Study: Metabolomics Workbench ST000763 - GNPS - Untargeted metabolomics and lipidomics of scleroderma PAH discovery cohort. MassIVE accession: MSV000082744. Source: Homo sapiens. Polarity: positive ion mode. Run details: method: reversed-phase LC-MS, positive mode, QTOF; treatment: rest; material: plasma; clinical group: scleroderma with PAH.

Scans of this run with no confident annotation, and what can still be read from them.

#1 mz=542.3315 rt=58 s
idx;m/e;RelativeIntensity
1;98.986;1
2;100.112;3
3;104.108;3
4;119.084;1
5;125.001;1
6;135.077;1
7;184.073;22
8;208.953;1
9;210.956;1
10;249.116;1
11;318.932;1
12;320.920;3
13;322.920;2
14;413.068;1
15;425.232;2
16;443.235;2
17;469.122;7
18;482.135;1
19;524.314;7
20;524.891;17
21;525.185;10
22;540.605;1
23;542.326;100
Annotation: Fragments with one fitting formula: 104.108 C5H14NO+, 100.112 C6H14N+.

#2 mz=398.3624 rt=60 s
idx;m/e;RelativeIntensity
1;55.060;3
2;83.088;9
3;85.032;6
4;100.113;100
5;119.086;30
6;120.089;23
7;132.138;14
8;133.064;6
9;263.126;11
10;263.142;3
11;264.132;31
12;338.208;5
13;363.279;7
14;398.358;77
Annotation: Fragments with one fitting formula: 132.138 C7H18NO+, 119.086 C9H11+, 100.113 C6H14N+.

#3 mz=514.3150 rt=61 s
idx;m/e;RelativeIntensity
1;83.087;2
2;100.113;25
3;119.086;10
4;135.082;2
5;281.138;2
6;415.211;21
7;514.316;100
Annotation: Tentative formulas, best first: C30H44NO6+, score 0.44. Fragments with one fitting formula: 135.082 C9H11O+, 119.086 C9H11+, 100.113 C6H14N+.

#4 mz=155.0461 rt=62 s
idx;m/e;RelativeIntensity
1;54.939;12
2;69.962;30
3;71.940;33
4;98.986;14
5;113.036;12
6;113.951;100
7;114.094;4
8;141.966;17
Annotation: Likely inorganic or metal-containing ion. Possibly formed in the source. Confidence 0.80.

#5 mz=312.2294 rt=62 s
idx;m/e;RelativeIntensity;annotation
1;98.985;97;H4O4P+
2;155.047;33;C4H12O4P+
3;211.109;34;C8H20O4P+
4;267.172;100;C12H28O4P+ (C2H7N lost)
5;312.231;31;precursor
Annotation: Ion C14H35NO4P+, likely [M+NH4]+ of C14H31O4P; structure open. Likely class: Organic phosphoric acids and derivatives. Confidence 0.71.
Candidates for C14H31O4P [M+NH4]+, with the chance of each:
- dibutyl hexyl phosphate, CCCCCCOP(=O)(OCCCC)OCCCC: 0.11
- butyl ethyl octyl phosphate, CCCCCCCCOP(=O)(OCC)OCCCC: 0.04
- none of these: 0.85

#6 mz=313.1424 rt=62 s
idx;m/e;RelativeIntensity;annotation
1;65.041;5;
2;91.055;72;C7H7+
3;98.983;15;
4;121.028;4;C7H5O2+
5;149.024;100;C8H5O3+
6;155.045;7;
7;205.085;16;C12H13O3+
8;211.111;6;C15H15O+
9;215.140;7;
10;239.073;5;
11;267.166;6;
12;268.173;20;
13;313.142;31;precursor
Annotation: Likely Benzyl butyl phthalate, CCCCOC(=O)c1ccccc1C(=O)OCc1ccccc1 or a close isomer (C19H20O4, [M+H]+). Likely class: Benzene and substituted derivatives. Confidence 0.89.
Candidates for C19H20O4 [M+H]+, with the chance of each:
- Benzyl butyl phthalate, CCCCOC(=O)c1ccccc1C(=O)OCc1ccccc1: 0.89
- none of these: 0.11

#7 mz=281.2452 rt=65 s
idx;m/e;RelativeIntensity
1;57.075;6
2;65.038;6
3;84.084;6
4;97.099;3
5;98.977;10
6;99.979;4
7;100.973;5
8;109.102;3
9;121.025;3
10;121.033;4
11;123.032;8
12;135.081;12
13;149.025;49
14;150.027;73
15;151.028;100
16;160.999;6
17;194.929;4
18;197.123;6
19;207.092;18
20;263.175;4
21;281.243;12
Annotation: Tentative composition C18H33O2+. A better scan would help confirm this. Much of the strong signal is not assigned to this ion.

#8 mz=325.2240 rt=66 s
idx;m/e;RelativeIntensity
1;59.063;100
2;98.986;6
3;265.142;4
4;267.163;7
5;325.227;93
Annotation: The ion is C14H34N2O4P+. Another ion of the same compound would help confirm this.

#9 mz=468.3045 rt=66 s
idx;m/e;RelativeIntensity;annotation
1;55.059;1;
2;83.089;3;
3;100.113;11;C6H14N+
4;104.109;3;
5;119.082;2;
6;124.999;1;
7;184.072;13;C9H12O4+•
8;202.162;1;
9;283.175;2;
10;301.950;1;
11;369.201;1;
12;408.202;2;
13;450.296;2;C22H45NO6P+ (H2O lost)
14;451.108;1;
15;451.171;3;
16;451.257;2;
17;451.367;1;
18;468.307;100;precursor
Annotation: Tentative composition C22H47NO7P+. A better scan would help confirm this. Confidence 0.81.

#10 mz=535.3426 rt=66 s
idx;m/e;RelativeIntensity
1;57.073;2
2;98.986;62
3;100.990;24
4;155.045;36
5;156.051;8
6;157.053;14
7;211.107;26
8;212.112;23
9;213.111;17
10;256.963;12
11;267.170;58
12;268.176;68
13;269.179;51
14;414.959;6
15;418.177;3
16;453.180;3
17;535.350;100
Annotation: Tentative composition C24H55O8P2+. What was isolated is the M+2 isotope of that ion.

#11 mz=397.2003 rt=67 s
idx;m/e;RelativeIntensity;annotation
1;69.036;1;
2;83.049;1;C5H7O+
3;91.054;2;C7H7+
4;95.049;2;C6H7O+
5;101.024;3;C4H5O3+
6;105.070;2;C8H9+
7;107.086;9;C8H11+
8;111.042;1;
9;119.085;21;C9H11+
10;129.053;2;
11;133.065;11;C9H9O+
12;133.102;3;C10H13+
13;135.080;24;C9H11O+
14;143.087;1;
15;145.102;3;C11H13+
16;149.095;4;
17;156.094;1;
18;157.100;3;
19;161.094;2;
20;171.117;3;C13H15+
21;173.096;2;C12H13O+
22;199.110;4;
23;207.101;20;C12H15O3+
24;217.122;3;C14H17O2+
25;263.127;26;C15H19O4+
26;397.200;100;precursor
Annotation: Tentative composition C24H29O5+. Confidence 0.58.
Candidates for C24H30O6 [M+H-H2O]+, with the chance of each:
- Dimethyldibenzylidene sorbitol, Cc1ccc(C2OC3COC(c4ccc(C)c(C)c4)OC3C(C(O)CO)O2)cc1C: 0.10
- Cc1cc(C)cc(C2OC3COC(c4cc(C)cc(C)c4)OC3C(C(O)CO)O2)c1: 0.03
- none of these: 0.87

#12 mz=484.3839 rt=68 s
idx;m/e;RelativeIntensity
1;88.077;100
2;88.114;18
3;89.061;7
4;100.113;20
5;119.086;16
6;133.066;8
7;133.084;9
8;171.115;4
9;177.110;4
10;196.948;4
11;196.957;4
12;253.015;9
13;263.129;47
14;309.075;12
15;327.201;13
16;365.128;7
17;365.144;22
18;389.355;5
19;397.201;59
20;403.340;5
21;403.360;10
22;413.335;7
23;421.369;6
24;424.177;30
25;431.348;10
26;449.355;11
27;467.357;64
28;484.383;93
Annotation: Tentative composition C24H54NO8+. This spectrum alone may not be enough to confirm it.

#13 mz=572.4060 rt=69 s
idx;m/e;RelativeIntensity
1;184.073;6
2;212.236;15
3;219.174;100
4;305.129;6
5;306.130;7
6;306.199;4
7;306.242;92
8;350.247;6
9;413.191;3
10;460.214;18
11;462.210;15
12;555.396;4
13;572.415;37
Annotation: Tentative formulas, best first: C31H59NO6P+, score 0.50. If C31H59NO6P+: main product ions: 350.247 C17H37NO4P+, 306.242 C19H32NO2+, 305.129 C17H22O3P+, 219.174 C15H23O+, 184.073 C5H15NO4P+.

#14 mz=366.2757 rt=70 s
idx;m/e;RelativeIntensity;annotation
1;55.057;4;
2;83.087;13;
3;88.077;7;C4H10NO+
4;88.114;8;
5;98.985;29;H4O4P+
6;100.113;100;C6H14N+
7;155.047;11;C4H12O4P+
8;211.110;14;C8H20O4P+
9;267.172;32;C12H28O4P+ (C6H13N lost)
10;366.277;88;precursor
Annotation: Tentative composition C18H41NO4P+. Likely class: Organic phosphoric acids and derivatives. Confidence 0.69.

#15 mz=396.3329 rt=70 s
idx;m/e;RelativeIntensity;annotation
1;83.083;6;
2;89.060;10;C4H9O2+
3;100.113;100;
4;129.139;6;
5;130.160;4;
6;133.083;5;
7;177.115;4;
8;185.187;6;
9;229.218;3;
10;239.146;36;
11;295.192;6;
12;297.246;7;
13;333.283;4;
14;354.184;4;
15;379.305;68;C20H43O6+ (NH3 lost)
16;396.336;36;precursor
Annotation: Tentative composition C20H46NO6+. Likely class: Organooxygen compounds. A better scan would help confirm this. Confidence 0.72.
